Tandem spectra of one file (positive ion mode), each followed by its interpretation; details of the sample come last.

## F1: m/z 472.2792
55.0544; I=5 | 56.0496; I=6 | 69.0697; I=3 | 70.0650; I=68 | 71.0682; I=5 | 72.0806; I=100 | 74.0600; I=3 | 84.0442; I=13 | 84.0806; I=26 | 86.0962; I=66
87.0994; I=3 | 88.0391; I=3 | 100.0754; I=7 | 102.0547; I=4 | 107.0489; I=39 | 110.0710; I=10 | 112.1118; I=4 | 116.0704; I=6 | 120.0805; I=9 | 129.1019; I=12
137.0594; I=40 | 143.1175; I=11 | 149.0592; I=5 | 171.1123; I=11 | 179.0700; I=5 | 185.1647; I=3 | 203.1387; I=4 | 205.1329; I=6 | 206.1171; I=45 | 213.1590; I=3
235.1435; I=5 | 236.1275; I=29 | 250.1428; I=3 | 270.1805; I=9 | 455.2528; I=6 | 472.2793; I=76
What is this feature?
Formula candidates: C26H38N3O5+ (score 0.88, explains 100%). Top candidate: [M+H]+ of C26H37N3O5. Under C26H38N3O5+: main product ions: 455.2528 C26H35N2O5+, 270.1805 C13H24N3O3+, 236.1275 C13H18NO3+, 235.1435 C13H19N2O2+, 206.1171 C12H16NO2+, 205.1329 C12H17N2O+, 203.1387 C9H19N2O3+, 179.0700 C10H11O3+, 171.1123 C8H15N2O2+, 149.0592 C9H9O2+, 143.1175 C7H15N2O+, 137.0594 C8H9O2+, 129.1019 C6H13N2O+, 120.0805 C8H10N+, 116.0704 C5H10NO2+, 112.1118 C7H14N+, 110.0710 C5H8N3+, 107.0489 C7H7O+, 100.0754 C5H10NO+, 86.0962 C5H12N+, 84.0806 C5H10N+, 84.0442 C4H6NO+, 72.0806 C4H10N+, 70.0650 C4H8N+, 56.0496 C3H6N+, 55.0544 C4H7+. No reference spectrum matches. Eluted at 2.3 min.

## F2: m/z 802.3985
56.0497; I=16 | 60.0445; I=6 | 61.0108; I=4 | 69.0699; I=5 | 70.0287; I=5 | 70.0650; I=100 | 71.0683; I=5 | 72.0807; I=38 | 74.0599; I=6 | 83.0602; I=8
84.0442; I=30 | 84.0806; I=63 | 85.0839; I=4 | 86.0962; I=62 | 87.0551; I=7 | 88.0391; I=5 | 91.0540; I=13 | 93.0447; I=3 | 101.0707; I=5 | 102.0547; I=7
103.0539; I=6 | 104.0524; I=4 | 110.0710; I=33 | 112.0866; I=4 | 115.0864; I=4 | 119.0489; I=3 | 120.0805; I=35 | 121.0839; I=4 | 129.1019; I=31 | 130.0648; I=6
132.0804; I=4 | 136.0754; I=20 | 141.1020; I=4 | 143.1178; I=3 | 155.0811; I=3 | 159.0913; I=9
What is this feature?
By mass alone: 159.0913 C10H11N2+, 136.0754 C8H10NO+, 130.0648 C9H8N+, 129.1019 C6H13N2O+, 120.0805 C8H10N+, 110.0710 C5H8N3+, 103.0539 C8H7+, 102.0547 C4H8NO2+, 101.0707 C4H9N2O+, 91.0540 C7H7+, 88.0391 C3H6NO2+, 87.0551 C3H7N2O+, 86.0962 C5H12N+, 84.0806 C5H10N+, 84.0442 C4H6NO+, 83.0602 C4H7N2+, 74.0599 C3H8NO+, 72.0807 C4H10N+, 70.0650 C4H8N+, 60.0445 C2H6NO+, 56.0497 C3H6N+. Commonly read as 136.0754 (tyrosine immonium), 120.0805 (phenylalanine immonium), 110.0710 (histidine immonium), though other structures fit. Formula: undetermined. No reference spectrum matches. Eluted at 2.5 min.

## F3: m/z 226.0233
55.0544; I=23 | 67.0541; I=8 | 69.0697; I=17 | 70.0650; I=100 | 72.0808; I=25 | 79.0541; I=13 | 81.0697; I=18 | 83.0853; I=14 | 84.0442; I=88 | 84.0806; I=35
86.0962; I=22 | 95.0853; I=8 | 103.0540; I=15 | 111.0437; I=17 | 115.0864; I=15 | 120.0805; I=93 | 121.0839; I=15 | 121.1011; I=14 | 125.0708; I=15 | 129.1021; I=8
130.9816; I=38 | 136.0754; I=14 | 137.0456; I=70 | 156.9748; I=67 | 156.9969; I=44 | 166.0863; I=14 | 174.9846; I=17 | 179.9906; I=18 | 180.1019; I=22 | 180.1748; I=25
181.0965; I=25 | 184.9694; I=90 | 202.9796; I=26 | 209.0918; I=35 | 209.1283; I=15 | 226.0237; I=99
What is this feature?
By mass alone: 137.0456 C5H5N4O+. Formula: undetermined. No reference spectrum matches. Eluted at 0.6 min.

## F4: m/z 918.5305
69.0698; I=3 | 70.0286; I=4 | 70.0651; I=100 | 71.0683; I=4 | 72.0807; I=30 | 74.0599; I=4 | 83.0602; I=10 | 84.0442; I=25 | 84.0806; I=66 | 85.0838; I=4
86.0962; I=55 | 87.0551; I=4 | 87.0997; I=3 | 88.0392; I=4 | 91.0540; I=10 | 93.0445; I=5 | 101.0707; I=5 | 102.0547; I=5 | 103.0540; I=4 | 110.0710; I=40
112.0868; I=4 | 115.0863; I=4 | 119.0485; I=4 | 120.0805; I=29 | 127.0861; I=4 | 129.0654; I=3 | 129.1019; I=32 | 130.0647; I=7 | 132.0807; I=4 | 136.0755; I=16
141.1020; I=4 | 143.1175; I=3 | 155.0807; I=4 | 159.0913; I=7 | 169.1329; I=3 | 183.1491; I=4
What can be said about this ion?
By mass alone: 159.0913 C10H11N2+, 136.0755 C8H10NO+, 130.0647 C9H8N+, 129.1019 C6H13N2O+, 120.0805 C8H10N+, 110.0710 C5H8N3+, 102.0547 C4H8NO2+, 101.0707 C4H9N2O+, 93.0445 C5H5N2+, 91.0540 C7H7+, 86.0962 C5H12N+, 84.0806 C5H10N+, 84.0442 C4H6NO+, 83.0602 C4H7N2+, 72.0807 C4H10N+, 70.0651 C4H8N+. Commonly read as 136.0755 (tyrosine immonium), 120.0805 (phenylalanine immonium), 110.0710 (histidine immonium), though other structures fit. Formula: undetermined. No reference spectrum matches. Eluted at 2.5 min.

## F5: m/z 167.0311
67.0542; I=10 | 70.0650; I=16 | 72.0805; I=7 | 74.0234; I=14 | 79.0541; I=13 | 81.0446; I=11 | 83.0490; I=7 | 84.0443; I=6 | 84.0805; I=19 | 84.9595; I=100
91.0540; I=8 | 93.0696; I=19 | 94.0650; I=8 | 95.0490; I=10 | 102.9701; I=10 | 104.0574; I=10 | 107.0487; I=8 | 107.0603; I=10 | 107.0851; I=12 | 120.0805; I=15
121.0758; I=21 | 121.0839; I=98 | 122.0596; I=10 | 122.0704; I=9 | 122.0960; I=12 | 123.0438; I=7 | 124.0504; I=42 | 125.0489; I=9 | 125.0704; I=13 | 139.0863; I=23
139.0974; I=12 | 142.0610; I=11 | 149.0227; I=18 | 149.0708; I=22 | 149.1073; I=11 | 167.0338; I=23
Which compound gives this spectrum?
By mass alone: 95.0490 C6H7O+, 83.0490 C5H7O+, 74.0234 C2H4NO2+, 67.0542 C5H7+. Formula: undetermined. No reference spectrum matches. Eluted at 0.3 min.

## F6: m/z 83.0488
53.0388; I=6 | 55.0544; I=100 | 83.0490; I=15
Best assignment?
C5H7O+; most likely C5H8O2 as [M+H-H2O]+. No structure assigned. This scan alone may not settle the call. Eluted at 2.6 min.
Chance of each structure for C5H8O2 [M+H-H2O]+: 12% 3,3-Dimethylacrylic acid, CC(C)=CC(=O)O; 4% Tiglic acid, CC=C(C)C(=O)O; 84% other
Peak assignments: 83.0490: C5H7O+ precursor; 55.0544: C4H7+ loss of CO; 53.0388: C4H5+ loss of CH2O

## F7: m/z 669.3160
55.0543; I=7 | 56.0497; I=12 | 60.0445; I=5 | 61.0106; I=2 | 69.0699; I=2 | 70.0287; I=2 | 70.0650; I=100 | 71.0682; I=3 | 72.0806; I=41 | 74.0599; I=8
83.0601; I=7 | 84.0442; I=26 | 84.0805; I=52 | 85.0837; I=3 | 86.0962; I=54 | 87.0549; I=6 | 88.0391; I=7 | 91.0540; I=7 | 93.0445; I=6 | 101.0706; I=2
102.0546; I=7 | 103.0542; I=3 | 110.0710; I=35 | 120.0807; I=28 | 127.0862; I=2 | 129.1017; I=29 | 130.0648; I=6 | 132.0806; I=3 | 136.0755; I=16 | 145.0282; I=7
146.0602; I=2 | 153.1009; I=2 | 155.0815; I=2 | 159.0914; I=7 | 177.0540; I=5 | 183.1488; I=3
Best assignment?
By mass alone: 159.0914 C10H11N2+, 136.0755 C8H10NO+, 130.0648 C9H8N+, 129.1017 C6H13N2O+, 120.0807 C8H10N+, 110.0710 C5H8N3+, 102.0546 C4H8NO2+, 93.0445 C5H5N2+, 91.0540 C7H7+, 88.0391 C3H6NO2+, 87.0549 C3H7N2O+, 86.0962 C5H12N+, 84.0805 C5H10N+, 84.0442 C4H6NO+, 83.0601 C4H7N2+, 74.0599 C3H8NO+, 72.0806 C4H10N+, 70.0650 C4H8N+, 60.0445 C2H6NO+, 56.0497 C3H6N+, 55.0543 C4H7+. Commonly read as 136.0755 (tyrosine immonium), 120.0807 (phenylalanine immonium), 110.0710 (histidine immonium), though other structures fit. Formula candidates: C27H49N4O15+ (score 0.12, explains 100%). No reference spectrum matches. Eluted at 2.5 min.

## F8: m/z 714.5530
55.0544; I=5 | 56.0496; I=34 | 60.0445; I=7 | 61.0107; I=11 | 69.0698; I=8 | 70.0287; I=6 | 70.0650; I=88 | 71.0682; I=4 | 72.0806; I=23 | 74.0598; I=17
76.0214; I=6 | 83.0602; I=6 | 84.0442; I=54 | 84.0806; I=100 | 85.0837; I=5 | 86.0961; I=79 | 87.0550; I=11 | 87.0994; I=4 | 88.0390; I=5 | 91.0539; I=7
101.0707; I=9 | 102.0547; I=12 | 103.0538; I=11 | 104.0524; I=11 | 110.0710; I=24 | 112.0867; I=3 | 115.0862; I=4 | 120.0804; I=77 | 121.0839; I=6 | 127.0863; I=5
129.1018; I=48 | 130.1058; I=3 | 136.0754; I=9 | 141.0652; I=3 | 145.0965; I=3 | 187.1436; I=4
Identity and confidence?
By mass alone: 136.0754 C8H10NO+, 129.1018 C6H13N2O+, 120.0804 C8H10N+, 110.0710 C5H8N3+, 103.0538 C8H7+, 102.0547 C4H8NO2+, 101.0707 C4H9N2O+, 91.0539 C7H7+, 88.0390 C3H6NO2+, 87.0550 C3H7N2O+, 86.0961 C5H12N+, 84.0806 C5H10N+, 84.0442 C4H6NO+, 83.0602 C4H7N2+, 74.0598 C3H8NO+, 72.0806 C4H10N+, 70.0650 C4H8N+, 70.0287 C3H4NO+, 69.0698 C5H9+, 60.0445 C2H6NO+, 56.0496 C3H6N+, 55.0544 C4H7+. Commonly read as 120.0804 (phenylalanine immonium), 110.0710 (histidine immonium), 86.0961 (leucine or isoleucine immonium), though other structures fit. Formula: undetermined. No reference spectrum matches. Eluted at 2.4 min.

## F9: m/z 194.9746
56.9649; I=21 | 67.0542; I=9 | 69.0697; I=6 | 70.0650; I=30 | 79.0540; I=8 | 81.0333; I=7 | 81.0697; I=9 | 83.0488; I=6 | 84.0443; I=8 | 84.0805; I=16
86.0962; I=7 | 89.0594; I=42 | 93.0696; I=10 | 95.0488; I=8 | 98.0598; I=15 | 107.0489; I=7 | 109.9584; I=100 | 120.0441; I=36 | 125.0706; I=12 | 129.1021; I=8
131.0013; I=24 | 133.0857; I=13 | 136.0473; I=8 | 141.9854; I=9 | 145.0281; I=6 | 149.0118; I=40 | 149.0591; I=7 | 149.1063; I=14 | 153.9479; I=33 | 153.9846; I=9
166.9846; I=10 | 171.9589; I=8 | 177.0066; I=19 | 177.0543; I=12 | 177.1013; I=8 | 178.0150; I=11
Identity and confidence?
Formula: undetermined. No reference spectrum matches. Eluted at 0.8 min.

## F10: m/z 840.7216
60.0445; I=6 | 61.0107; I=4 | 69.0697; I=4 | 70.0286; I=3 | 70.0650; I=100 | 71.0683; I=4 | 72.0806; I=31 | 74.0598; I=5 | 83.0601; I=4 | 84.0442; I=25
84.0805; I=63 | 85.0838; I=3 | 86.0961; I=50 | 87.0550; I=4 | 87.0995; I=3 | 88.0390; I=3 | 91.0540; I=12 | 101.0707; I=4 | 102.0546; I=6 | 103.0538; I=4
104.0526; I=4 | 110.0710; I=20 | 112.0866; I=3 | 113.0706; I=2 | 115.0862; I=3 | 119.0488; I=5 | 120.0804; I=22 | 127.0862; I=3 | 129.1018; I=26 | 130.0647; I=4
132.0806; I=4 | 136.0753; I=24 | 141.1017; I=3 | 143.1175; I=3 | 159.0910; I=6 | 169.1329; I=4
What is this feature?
By mass alone: 159.0910 C10H11N2+, 136.0753 C8H10NO+, 129.1018 C6H13N2O+, 120.0804 C8H10N+, 110.0710 C5H8N3+, 102.0546 C4H8NO2+, 91.0540 C7H7+, 86.0961 C5H12N+, 84.0805 C5H10N+, 84.0442 C4H6NO+, 72.0806 C4H10N+, 70.0650 C4H8N+, 60.0445 C2H6NO+. Commonly read as 136.0753 (tyrosine immonium), 120.0804 (phenylalanine immonium), 110.0710 (histidine immonium), though other structures fit. Formula: undetermined. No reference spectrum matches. Eluted at 2.5 min.

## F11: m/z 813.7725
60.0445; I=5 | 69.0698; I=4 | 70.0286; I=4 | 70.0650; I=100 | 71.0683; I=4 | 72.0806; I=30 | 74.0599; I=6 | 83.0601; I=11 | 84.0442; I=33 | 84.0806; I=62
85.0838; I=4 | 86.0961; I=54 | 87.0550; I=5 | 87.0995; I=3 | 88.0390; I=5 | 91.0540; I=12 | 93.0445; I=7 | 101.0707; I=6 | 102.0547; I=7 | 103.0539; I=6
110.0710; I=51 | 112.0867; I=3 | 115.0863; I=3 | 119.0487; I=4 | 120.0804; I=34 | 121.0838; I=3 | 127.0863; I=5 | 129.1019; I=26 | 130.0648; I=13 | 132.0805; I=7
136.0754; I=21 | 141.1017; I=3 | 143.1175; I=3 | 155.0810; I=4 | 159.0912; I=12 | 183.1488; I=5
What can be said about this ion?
By mass alone: 159.0912 C10H11N2+, 136.0754 C8H10NO+, 132.0805 C9H10N+, 130.0648 C9H8N+, 129.1019 C6H13N2O+, 120.0804 C8H10N+, 110.0710 C5H8N3+, 103.0539 C8H7+, 102.0547 C4H8NO2+, 101.0707 C4H9N2O+, 93.0445 C5H5N2+, 91.0540 C7H7+, 88.0390 C3H6NO2+, 87.0550 C3H7N2O+, 86.0961 C5H12N+, 84.0806 C5H10N+, 84.0442 C4H6NO+, 83.0601 C4H7N2+, 74.0599 C3H8NO+, 72.0806 C4H10N+, 70.0650 C4H8N+, 60.0445 C2H6NO+. Commonly read as 136.0754 (tyrosine immonium), 120.0804 (phenylalanine immonium), 110.0710 (histidine immonium), though other structures fit. Formula: undetermined. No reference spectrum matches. Eluted at 2.5 min.

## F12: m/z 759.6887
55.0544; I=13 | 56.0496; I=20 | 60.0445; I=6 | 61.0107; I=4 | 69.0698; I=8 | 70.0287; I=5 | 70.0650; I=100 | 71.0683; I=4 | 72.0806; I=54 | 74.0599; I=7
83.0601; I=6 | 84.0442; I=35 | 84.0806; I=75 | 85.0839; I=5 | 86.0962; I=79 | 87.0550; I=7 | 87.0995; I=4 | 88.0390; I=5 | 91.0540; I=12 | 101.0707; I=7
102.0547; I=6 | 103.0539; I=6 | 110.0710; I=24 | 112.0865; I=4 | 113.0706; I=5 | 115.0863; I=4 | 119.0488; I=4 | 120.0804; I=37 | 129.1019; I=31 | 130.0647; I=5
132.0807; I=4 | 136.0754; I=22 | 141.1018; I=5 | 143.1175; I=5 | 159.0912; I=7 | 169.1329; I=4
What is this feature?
By mass alone: 159.0912 C10H11N2+, 143.1175 C7H15N2O+, 141.1018 C7H13N2O+, 136.0754 C8H10NO+, 130.0647 C9H8N+, 129.1019 C6H13N2O+, 120.0804 C8H10N+, 110.0710 C5H8N3+, 103.0539 C8H7+, 102.0547 C4H8NO2+, 101.0707 C4H9N2O+, 91.0540 C7H7+, 87.0550 C3H7N2O+, 86.0962 C5H12N+, 84.0806 C5H10N+, 84.0442 C4H6NO+, 83.0601 C4H7N2+, 74.0599 C3H8NO+, 72.0806 C4H10N+, 70.0650 C4H8N+, 69.0698 C5H9+, 60.0445 C2H6NO+, 56.0496 C3H6N+, 55.0544 C4H7+. Commonly read as 136.0754 (tyrosine immonium), 120.0804 (phenylalanine immonium), 110.0710 (histidine immonium), though other structures fit. Formula: undetermined. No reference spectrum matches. Eluted at 2.5 min.

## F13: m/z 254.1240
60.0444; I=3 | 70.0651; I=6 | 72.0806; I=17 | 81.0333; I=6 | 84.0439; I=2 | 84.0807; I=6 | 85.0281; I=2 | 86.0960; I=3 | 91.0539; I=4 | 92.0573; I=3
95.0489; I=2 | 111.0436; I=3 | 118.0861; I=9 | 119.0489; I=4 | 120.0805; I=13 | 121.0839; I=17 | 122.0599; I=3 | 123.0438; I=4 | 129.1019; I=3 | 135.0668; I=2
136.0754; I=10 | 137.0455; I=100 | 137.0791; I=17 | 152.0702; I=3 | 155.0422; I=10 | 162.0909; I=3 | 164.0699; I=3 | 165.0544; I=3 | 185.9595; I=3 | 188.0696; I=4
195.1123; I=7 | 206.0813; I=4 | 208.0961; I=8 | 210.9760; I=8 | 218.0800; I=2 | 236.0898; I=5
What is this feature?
Ion formula probably C10H16N5O3+. Eluted at 0.4 min.
Chance of each structure for C10H12N4O3 [M+NH4]+: 30% Didanosine, O=c1nc[nH]c2c1ncn2C1CCC(CO)O1; 70% other
Peak assignments: 137.0455: C5H5N4O+; 136.0754: C8H10NO+; 120.0805: C8H10N+; 118.0861: C5H12NO2+; 84.0807: C5H10N+; 81.0333: C5H5O+; 72.0806: C4H10N+; 70.0651: C4H8N+

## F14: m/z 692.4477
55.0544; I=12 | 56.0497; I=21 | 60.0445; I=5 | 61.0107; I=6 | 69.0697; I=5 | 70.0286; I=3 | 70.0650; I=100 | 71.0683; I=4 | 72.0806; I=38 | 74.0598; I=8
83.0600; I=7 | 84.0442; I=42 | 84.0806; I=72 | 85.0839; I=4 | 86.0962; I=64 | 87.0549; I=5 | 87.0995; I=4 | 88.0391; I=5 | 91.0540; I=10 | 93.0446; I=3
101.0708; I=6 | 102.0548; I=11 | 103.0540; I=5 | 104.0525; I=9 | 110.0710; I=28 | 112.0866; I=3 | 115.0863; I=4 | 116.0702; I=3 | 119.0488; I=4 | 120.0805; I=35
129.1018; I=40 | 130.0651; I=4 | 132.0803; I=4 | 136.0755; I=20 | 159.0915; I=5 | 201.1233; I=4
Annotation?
By mass alone: 159.0915 C10H11N2+, 136.0755 C8H10NO+, 129.1018 C6H13N2O+, 120.0805 C8H10N+, 110.0710 C5H8N3+, 102.0548 C4H8NO2+, 101.0708 C4H9N2O+, 91.0540 C7H7+, 87.0549 C3H7N2O+, 86.0962 C5H12N+, 84.0806 C5H10N+, 84.0442 C4H6NO+, 83.0600 C4H7N2+, 74.0598 C3H8NO+, 72.0806 C4H10N+, 70.0650 C4H8N+, 60.0445 C2H6NO+, 56.0497 C3H6N+, 55.0544 C4H7+. Commonly read as 136.0755 (tyrosine immonium), 120.0805 (phenylalanine immonium), 110.0710 (histidine immonium), though other structures fit. Formula candidates: C37H62N3O9+ (score 0.08, explains 94%). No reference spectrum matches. Eluted at 2.6 min.

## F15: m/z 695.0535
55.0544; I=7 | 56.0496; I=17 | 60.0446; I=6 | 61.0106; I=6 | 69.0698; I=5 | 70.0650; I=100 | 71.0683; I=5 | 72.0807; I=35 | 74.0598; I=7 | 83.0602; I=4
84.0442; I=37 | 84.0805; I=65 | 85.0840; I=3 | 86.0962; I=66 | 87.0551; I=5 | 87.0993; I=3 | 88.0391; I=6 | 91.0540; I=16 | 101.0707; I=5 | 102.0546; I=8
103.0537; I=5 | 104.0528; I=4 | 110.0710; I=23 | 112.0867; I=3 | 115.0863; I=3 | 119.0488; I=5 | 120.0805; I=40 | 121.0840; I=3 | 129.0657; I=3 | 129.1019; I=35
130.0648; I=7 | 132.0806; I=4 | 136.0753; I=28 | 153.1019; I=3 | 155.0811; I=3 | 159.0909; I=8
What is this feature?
By mass alone: 159.0909 C10H11N2+, 136.0753 C8H10NO+, 130.0648 C9H8N+, 129.1019 C6H13N2O+, 120.0805 C8H10N+, 110.0710 C5H8N3+, 103.0537 C8H7+, 102.0546 C4H8NO2+, 91.0540 C7H7+, 88.0391 C3H6NO2+, 86.0962 C5H12N+, 84.0805 C5H10N+, 84.0442 C4H6NO+, 74.0598 C3H8NO+, 72.0807 C4H10N+, 70.0650 C4H8N+, 69.0698 C5H9+, 60.0446 C2H6NO+, 56.0496 C3H6N+, 55.0544 C4H7+. Commonly read as 136.0753 (tyrosine immonium), 120.0805 (phenylalanine immonium), 110.0710 (histidine immonium), though other structures fit. Formula: undetermined. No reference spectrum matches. Eluted at 2.6 min.

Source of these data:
Sample origin: Mus musculus
MS platform: Q Exactive
Preparation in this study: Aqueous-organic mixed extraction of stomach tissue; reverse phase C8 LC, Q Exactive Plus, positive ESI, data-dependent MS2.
Time: 12 days
Method: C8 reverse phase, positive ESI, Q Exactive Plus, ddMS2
Material: stomach tissue
Health: uninfected
Stomach position: middle
Title: Mice GIMap Stomach Positive
